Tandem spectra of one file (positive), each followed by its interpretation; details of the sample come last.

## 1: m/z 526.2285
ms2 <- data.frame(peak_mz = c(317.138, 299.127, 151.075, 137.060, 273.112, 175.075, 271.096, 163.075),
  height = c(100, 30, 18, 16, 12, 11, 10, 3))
[M+NH4]+ of C25H32O11; a weak lead is 4,7'-Epoxy-3'-methoxy-4',5,9,9'-lignanetetrol 9'-glucoside, COc1cc(C2Oc3c(O)cc(CCCO)cc3C2COC2OC(CO)C(O)C(O)C2O)ccc1O or something close to it. Class: 2-arylbenzofuran flavonoids. tR 4.0 min.
Possible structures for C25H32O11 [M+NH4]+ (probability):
- 4,7'-Epoxy-3'-methoxy-4',5,9,9'-lignanetetrol 9'-glucoside, COc1cc(C2Oc3c(O)cc(CCCO)cc3C2COC2OC(CO)C(O)C(O)C2O)ccc1O, p=0.28
- Massonianoside D, COc1cc(C2Oc3c(O)cc(CCCO)cc3C2CO)ccc1OC1OC(CO)C(O)C(O)C1O, p=0.04
- none of these, p=0.68
Peaks:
- 317.138: C18H21O5+
- 299.127: C18H19O4+
- 273.112: C16H17O4+
- 271.096: C16H15O4+
- 175.075: C11H11O2+
- 151.075: C9H11O2+
- 137.060: C8H9O2+

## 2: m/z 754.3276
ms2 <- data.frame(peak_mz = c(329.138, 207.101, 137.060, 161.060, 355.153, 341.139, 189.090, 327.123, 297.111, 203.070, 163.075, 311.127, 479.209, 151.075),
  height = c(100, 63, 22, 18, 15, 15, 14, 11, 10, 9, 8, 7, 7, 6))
Best ion formula, uncertain: C36H52NO16+. tR 4.1 min.
Peaks:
- 355.153: C21H23O5+
- 341.139: C20H21O5+
- 329.138: C19H21O5+
- 327.123: C19H19O5+
- 311.127: C19H19O4+
- 297.111: C18H17O4+
- 207.101: C12H15O3+
- 203.070: C12H11O3+
- 189.090: C12H13O2+
- 163.075: C10H11O2+
- 161.060: C10H9O2+
- 151.075: C9H11O2+
- 137.060: C8H9O2+

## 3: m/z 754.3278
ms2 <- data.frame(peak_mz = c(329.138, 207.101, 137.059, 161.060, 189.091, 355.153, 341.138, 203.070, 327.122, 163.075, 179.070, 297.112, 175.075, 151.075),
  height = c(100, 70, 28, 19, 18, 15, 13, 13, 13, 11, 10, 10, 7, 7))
Best ion formula, uncertain: C36H52NO16+. tR 4.1 min.
Peaks:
- 355.153: C21H23O5+
- 341.138: C20H21O5+
- 329.138: C19H21O5+
- 327.122: C19H19O5+
- 297.112: C18H17O4+
- 207.101: C12H15O3+
- 203.070: C12H11O3+
- 189.091: C12H13O2+
- 179.070: C10H11O3+
- 175.075: C11H11O2+
- 163.075: C10H11O2+
- 161.060: C10H9O2+
- 151.075: C9H11O2+
- 137.059: C8H9O2+

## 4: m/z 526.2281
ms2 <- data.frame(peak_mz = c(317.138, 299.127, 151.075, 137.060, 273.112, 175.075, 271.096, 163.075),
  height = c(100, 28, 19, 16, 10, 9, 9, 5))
[M+NH4]+ of C25H32O11; a weak lead is 4,7'-Epoxy-3'-methoxy-4',5,9,9'-lignanetetrol 9'-glucoside, COc1cc(C2Oc3c(O)cc(CCCO)cc3C2COC2OC(CO)C(O)C(O)C2O)ccc1O or something close to it. Class: 2-arylbenzofuran flavonoids. tR 4.1 min.
Possible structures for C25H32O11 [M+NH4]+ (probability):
- 4,7'-Epoxy-3'-methoxy-4',5,9,9'-lignanetetrol 9'-glucoside, COc1cc(C2Oc3c(O)cc(CCCO)cc3C2COC2OC(CO)C(O)C(O)C2O)ccc1O, p=0.28
- Massonianoside D, COc1cc(C2Oc3c(O)cc(CCCO)cc3C2CO)ccc1OC1OC(CO)C(O)C(O)C1O, p=0.04
- none of these, p=0.68
Peaks:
- 317.138: C18H21O5+
- 299.127: C18H19O4+
- 273.112: C16H17O4+
- 271.096: C16H15O4+
- 175.075: C11H11O2+
- 163.075: C10H11O2+
- 151.075: C9H11O2+
- 137.060: C8H9O2+

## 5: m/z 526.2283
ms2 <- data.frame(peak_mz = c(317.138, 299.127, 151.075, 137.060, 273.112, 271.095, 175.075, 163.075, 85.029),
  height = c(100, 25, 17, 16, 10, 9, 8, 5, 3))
[M+NH4]+ of C25H32O11; a weak lead is 4,7'-Epoxy-3'-methoxy-4',5,9,9'-lignanetetrol 9'-glucoside, COc1cc(C2Oc3c(O)cc(CCCO)cc3C2COC2OC(CO)C(O)C(O)C2O)ccc1O or something close to it. Class: 2-arylbenzofuran flavonoids. tR 4.1 min.
Possible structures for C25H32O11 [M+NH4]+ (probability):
- 4,7'-Epoxy-3'-methoxy-4',5,9,9'-lignanetetrol 9'-glucoside, COc1cc(C2Oc3c(O)cc(CCCO)cc3C2COC2OC(CO)C(O)C(O)C2O)ccc1O, p=0.28
- Massonianoside D, COc1cc(C2Oc3c(O)cc(CCCO)cc3C2CO)ccc1OC1OC(CO)C(O)C(O)C1O, p=0.04
- none of these, p=0.68
Peaks:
- 317.138: C18H21O5+
- 299.127: C18H19O4+
- 273.112: C16H17O4+
- 271.095: C16H15O4+
- 175.075: C11H11O2+
- 163.075: C10H11O2+
- 151.075: C9H11O2+
- 137.060: C8H9O2+

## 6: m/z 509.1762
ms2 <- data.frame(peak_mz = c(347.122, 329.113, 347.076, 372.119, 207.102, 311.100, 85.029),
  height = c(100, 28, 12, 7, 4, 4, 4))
Best ion formula, uncertain: C21H35KNaO10+. This ion alone may not settle the call. tR 4.2 min.
Peaks:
- 347.122: C15H25KNaO5+
- 347.076: C12H20KO9+
- 329.113: C15H23KNaO4+

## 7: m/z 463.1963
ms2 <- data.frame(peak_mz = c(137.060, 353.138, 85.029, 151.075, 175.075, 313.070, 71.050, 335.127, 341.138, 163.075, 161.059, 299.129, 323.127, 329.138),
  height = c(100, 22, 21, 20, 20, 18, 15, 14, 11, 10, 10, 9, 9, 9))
Best ion formula, uncertain: C24H31O9+. tR 4.2 min.
Peaks:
- 353.138: C21H21O5+
- 341.138: C20H21O5+
- 335.127: C21H19O4+
- 329.138: C19H21O5+
- 299.129: C18H19O4+
- 175.075: C11H11O2+
- 163.075: C10H11O2+
- 161.059: C10H9O2+
- 151.075: C9H11O2+
- 137.060: C8H9O2+
- 85.029: C4H5O2+
- 71.050: C4H7O+

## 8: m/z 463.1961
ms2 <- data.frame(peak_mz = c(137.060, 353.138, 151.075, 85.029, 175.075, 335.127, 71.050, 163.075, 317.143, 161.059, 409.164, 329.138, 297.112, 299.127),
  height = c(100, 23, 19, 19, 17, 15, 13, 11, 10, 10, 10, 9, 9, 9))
Best ion formula, uncertain: C24H31O9+. tR 4.2 min.
Peaks:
- 409.164: C24H25O6+
- 353.138: C21H21O5+
- 335.127: C21H19O4+
- 329.138: C19H21O5+
- 299.127: C18H19O4+
- 297.112: C18H17O4+
- 175.075: C11H11O2+
- 163.075: C10H11O2+
- 161.059: C10H9O2+
- 151.075: C9H11O2+
- 137.060: C8H9O2+
- 85.029: C4H5O2+
- 71.050: C4H7O+

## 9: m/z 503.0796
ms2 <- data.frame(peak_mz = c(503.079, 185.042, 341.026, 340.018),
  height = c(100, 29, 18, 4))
[M+Na]+ of C21H20O13; a weak lead is Myricetin-3-O-galactoside, O=c1c(OC2OC(CO)C(O)C(O)C2O)c(-c2cc(O)c(O)c(O)c2)oc2cc(O)cc(O)c12 or something close to it. Class: Flavonoids. tR 4.2 min.
Possible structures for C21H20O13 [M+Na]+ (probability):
- Myricetin-3-O-galactoside, O=c1c(OC2OC(CO)C(O)C(O)C2O)c(-c2cc(O)c(O)c(O)c2)oc2cc(O)cc(O)c12, p=0.65
- none of these, p=0.35
Peaks:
- 503.079: C21H20NaO13+ precursor
- 341.026: C15H10NaO8+
- 340.018: C15H9NaO8+•
- 185.042: C6H10NaO5+

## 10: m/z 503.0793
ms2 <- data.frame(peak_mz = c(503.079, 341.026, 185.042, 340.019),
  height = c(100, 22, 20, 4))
[M+Na]+ of C21H20O13; a weak lead is Myricetin-3-O-galactoside, O=c1c(OC2OC(CO)C(O)C(O)C2O)c(-c2cc(O)c(O)c(O)c2)oc2cc(O)cc(O)c12 or something close to it. Class: Flavonoids. tR 4.2 min.
Possible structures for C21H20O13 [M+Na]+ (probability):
- Myricetin-3-O-galactoside, O=c1c(OC2OC(CO)C(O)C(O)C2O)c(-c2cc(O)c(O)c(O)c2)oc2cc(O)cc(O)c12, p=0.65
- none of these, p=0.35
Peaks:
- 503.079: C21H20NaO13+ precursor
- 341.026: C15H10NaO8+
- 340.019: C15H9NaO8+•
- 185.042: C6H10NaO5+

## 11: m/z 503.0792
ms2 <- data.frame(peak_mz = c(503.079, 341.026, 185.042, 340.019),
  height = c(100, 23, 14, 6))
[M+Na]+ of C21H20O13; a weak lead is Myricetin-3-O-galactoside, O=c1c(OC2OC(CO)C(O)C(O)C2O)c(-c2cc(O)c(O)c(O)c2)oc2cc(O)cc(O)c12 or something close to it. Class: Flavonoids. tR 4.2 min.
Possible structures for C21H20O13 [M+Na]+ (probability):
- Myricetin-3-O-galactoside, O=c1c(OC2OC(CO)C(O)C(O)C2O)c(-c2cc(O)c(O)c(O)c2)oc2cc(O)cc(O)c12, p=0.65
- none of these, p=0.35
Peaks:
- 503.079: C21H20NaO13+ precursor
- 341.026: C15H10NaO8+
- 340.019: C15H9NaO8+•
- 185.042: C6H10NaO5+

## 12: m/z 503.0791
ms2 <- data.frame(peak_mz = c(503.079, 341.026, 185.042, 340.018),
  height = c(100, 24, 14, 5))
[M+Na]+ of C21H20O13; a weak lead is Myricetin-3-O-galactoside, O=c1c(OC2OC(CO)C(O)C(O)C2O)c(-c2cc(O)c(O)c(O)c2)oc2cc(O)cc(O)c12 or something close to it. Class: Flavonoids. tR 4.3 min.
Possible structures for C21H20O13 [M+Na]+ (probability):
- Myricetin-3-O-galactoside, O=c1c(OC2OC(CO)C(O)C(O)C2O)c(-c2cc(O)c(O)c(O)c2)oc2cc(O)cc(O)c12, p=0.65
- none of these, p=0.35
Peaks:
- 503.079: C21H20NaO13+ precursor
- 341.026: C15H10NaO8+
- 340.018: C15H9NaO8+•
- 185.042: C6H10NaO5+

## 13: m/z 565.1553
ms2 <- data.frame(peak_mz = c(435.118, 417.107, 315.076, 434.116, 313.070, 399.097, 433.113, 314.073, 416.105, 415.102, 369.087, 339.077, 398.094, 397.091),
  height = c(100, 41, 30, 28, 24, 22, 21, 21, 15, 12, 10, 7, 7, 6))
The ion is C26H29O14+. Some main peaks are unassigned, so the spectrum may be mixed. tR 4.3 min.

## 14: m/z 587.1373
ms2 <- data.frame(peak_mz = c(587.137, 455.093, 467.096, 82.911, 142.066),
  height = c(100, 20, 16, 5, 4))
The ion is C26H28NaO14+. This ion alone may not settle the call. tR 4.3 min.

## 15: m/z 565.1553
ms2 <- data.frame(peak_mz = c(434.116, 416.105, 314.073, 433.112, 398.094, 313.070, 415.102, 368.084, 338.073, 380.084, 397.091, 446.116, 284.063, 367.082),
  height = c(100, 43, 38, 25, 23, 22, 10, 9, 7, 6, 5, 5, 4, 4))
The ion is C26H29O14+. A better scan would help confirm this. Some main peaks are unassigned, so the spectrum may be mixed. tR 4.3 min.

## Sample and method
Species: Larix laricina
MS platform: Orbitrap Fusion
Setting: botanical garden, adult live plants
Material: leaf
Project: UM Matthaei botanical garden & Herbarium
